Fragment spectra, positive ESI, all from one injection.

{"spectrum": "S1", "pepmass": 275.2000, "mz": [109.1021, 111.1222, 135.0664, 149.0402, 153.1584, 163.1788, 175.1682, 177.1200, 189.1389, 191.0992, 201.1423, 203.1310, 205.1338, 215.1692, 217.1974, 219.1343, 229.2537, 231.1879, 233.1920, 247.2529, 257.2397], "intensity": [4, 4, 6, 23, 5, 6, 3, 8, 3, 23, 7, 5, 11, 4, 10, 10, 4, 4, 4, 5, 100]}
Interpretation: Ion formula C18H27O2+; adduct and structure open. This scan alone may not settle the call. Much of the strong signal is not assigned to this ion. Elutes at 20.3 min.

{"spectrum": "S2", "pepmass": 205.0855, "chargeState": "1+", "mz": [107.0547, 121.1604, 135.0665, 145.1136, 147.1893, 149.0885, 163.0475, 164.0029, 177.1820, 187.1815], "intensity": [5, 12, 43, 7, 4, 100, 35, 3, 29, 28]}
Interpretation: Ion formula C12H13O3+; adduct and structure open. This scan alone may not settle the call. Much of the strong signal is not assigned to this ion. Elutes at 20.0 min.

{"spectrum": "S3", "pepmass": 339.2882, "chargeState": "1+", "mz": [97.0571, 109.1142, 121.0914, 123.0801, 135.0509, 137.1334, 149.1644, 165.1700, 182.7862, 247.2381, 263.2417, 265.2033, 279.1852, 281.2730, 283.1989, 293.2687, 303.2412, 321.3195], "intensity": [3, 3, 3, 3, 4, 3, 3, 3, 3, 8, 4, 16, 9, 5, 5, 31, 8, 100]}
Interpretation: Ion formula C21H39O3+; adduct and structure open. This scan alone may not settle the call. Much of the strong signal is not assigned to this ion. Elutes at 20.8 min.

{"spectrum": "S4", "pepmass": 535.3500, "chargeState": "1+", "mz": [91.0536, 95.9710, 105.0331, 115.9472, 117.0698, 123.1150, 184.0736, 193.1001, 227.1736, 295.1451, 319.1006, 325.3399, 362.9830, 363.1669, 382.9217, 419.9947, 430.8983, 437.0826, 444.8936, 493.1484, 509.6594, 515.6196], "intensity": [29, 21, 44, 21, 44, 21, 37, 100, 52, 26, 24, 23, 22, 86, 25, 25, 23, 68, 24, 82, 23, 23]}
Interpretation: Small ions: 117.0698 C9H9+, 91.0536 C7H7+. No formula scored well. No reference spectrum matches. Elutes at 20.6 min.

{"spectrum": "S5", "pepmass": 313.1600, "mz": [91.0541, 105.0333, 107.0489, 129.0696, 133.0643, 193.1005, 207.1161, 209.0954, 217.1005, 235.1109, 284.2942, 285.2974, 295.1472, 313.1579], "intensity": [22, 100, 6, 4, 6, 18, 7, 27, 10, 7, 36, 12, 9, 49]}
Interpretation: Ion C23H21O+, likely [M+H]+ of C23H20O; structure open. (p = 0.86). Elutes at 20.1 min.
Candidates for C23H20O [M+H]+, with the chance of each: 0.20 1,3,5-triphenylpent-2-en-1-one, O=C(C=C(CCc1ccccc1)c1ccccc1)c1ccccc1; 0.08 2-benzyl-1,4-diphenylbut-3-en-1-one, O=C(c1ccccc1)C(C=Cc1ccccc1)Cc1ccccc1; 0.03 [(2R,3R)-2,3-diphenylcyclobutyl]-phenylmethanone, O=C(c1ccccc1)C1CC(c2ccccc2)C1c1ccccc1; 0.69 not listed
Peaks: 91.0541 = C7H7+; 105.0333 = C7H5O+; 107.0489 = C7H7O+; 133.0643 = C9H9O+ (loss of C14H12); 193.1005 = C15H13+ (loss of C8H8O); 207.1161 = C16H15+ (loss of C7H6O); 209.0954 = C15H13O+ (loss of C8H8); 217.1005 = C17H13+ (loss of C6H8O); 235.1109 = C17H15O+ (loss of C6H6); 295.1472 = C23H19+ (loss of H2O); 313.1579 = C23H21O+ precursor

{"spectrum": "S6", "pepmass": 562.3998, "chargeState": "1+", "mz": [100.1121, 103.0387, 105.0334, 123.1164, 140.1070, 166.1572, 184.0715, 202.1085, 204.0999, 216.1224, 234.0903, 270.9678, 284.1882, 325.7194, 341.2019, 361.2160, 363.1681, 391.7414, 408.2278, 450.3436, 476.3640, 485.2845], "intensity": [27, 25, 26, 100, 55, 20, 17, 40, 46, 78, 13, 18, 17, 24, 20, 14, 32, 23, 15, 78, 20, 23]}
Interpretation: Small ions: 140.1070 C8H14NO+, 123.1164 C9H15+, 103.0387 C4H7O3+, 100.1121 C6H14N+. No formula scored well. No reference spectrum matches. Elutes at 20.5 min.

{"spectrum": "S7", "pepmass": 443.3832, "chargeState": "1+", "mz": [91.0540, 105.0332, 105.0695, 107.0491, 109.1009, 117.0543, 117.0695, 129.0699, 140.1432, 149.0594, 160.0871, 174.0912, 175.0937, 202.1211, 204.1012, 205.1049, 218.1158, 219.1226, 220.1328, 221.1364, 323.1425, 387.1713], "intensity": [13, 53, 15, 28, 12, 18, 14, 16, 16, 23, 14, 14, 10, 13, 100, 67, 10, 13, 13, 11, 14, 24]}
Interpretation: Small ions: 140.1432 C9H18N+, 129.0699 C10H9+, 117.0695 C9H9+, 117.0543 C5H9O3+, 109.1009 C8H13+, 105.0695 C8H9+, 91.0540 C7H7+. No formula scored well. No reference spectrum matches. Elutes at 20.3 min.

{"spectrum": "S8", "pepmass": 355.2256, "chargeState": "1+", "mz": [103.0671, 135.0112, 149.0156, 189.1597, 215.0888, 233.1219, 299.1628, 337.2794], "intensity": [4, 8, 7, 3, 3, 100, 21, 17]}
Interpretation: Tentative composition C23H31O3+. Much of the strong signal is not assigned to this ion. Elutes at 20.7 min.

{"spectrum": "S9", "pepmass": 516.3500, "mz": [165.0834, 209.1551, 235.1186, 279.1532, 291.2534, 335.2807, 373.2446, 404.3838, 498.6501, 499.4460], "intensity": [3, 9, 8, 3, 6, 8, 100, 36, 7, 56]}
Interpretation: Ion formula C27H50NO8+; adduct and structure open. This scan alone may not settle the call. (p = 0.94). Elutes at 20.2 min.
Peaks: 235.1186 = C10H19O6+; 291.2534 = C16H35O4+

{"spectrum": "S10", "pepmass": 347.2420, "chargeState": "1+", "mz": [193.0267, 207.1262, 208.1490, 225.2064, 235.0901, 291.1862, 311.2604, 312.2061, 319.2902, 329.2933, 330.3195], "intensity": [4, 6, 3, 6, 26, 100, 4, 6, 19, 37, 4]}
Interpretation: Tentative composition C19H31N4O2+. Much of the strong signal is not assigned to this ion. Elutes at 20.2 min.

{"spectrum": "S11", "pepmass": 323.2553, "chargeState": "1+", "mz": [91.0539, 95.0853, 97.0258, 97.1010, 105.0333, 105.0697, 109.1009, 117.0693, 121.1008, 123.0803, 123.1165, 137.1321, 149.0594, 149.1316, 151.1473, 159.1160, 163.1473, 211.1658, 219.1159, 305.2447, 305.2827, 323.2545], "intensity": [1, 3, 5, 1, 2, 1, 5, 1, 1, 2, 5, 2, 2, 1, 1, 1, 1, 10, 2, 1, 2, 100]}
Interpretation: Precursor loses H2O to 305.2447. Small ions: 163.1473 C12H19+, 151.1473 C11H19+, 149.1316 C11H17+, 123.1165 C9H15+, 121.1008 C9H13+, 117.0693 C9H9+, 109.1009 C8H13+, 105.0697 C8H9+, 97.1010 C7H13+, 95.0853 C7H11+, 91.0539 C7H7+. No formula scored well. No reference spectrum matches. Elutes at 20.3 min.

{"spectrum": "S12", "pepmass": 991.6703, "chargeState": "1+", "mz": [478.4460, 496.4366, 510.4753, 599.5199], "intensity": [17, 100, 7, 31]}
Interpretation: Ion formula C48H101N2O14P2+; adduct and structure open. This scan alone may not settle the call. (p = 0.97). Elutes at 20.1 min.

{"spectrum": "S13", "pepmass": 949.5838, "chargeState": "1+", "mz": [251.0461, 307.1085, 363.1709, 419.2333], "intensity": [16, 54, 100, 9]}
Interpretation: Tentative composition C56H87O8P2+. (p = 0.68). Elutes at 20.5 min.
Candidates for C28H43O4P [2M+H]+, with the chance of each: 0.30 bis(2,4-ditert-butylphenyl) hydrogen phosphate, CC(C)(C)c1ccc(OP(=O)(O)Oc2ccc(C(C)(C)C)cc2C(C)(C)C)c(C(C)(C)C)c1; 0.70 not listed
Peaks: 251.0461 = C12H12O4P+; 307.1085 = C16H20O4P+

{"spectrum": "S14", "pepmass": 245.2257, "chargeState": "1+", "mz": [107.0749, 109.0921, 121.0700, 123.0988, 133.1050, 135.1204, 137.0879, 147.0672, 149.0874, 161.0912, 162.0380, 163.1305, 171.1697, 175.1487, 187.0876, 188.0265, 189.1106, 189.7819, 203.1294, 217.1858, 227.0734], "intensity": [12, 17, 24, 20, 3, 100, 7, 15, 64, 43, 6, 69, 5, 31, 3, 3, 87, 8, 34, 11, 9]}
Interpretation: Ion formula C18H29+; adduct and structure open. This scan alone may not settle the call. Much of the strong signal is not assigned to this ion. Elutes at 20.2 min.

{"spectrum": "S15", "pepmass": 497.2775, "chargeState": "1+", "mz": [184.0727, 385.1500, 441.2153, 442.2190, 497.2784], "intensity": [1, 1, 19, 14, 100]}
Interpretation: Tentatively bis(2,4-ditert-butylphenyl) hydrogen phosphate, CC(C)(C)c1ccc(OP(=O)(O)Oc2ccc(C(C)(C)C)cc2C(C)(C)C)c(C(C)(C)C)c1 (C28H43O4P, [M+Na]+). Class: Organic phosphoric acids and derivatives. Another ion of the same compound would help confirm this. (p = 0.54). Elutes at 20.6 min.
Peaks: 441.2153 = C24H35NaO4P+ (loss of C4H8); 497.2784 = C28H43NaO4P+ precursor

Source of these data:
Species: Homo sapiens
Instrument: LTQ Orbitrap Velos
Preparation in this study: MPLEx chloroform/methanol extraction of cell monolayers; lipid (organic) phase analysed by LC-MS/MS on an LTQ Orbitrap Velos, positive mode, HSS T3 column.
Run details: treatment: mock infection; material: primary human airway epithelial cells; time: 48 h; method: lipidomics LC-MS/MS positive mode, HSS T3 column, LTQ Orbitrap Velos
Dataset: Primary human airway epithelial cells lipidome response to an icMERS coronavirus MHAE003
